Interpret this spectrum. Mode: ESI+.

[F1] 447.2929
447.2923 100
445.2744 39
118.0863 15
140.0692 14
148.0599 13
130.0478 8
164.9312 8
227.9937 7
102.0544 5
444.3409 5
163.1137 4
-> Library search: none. No confident formula. Fragments with one fitting formula: 118.0863 C5H12NO2+, 102.0544 C4H8NO2+. Eluted at 10.3 min.

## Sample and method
MS platform: maXis
Run type: blank
Method: C18 positive ESI maXis
Title: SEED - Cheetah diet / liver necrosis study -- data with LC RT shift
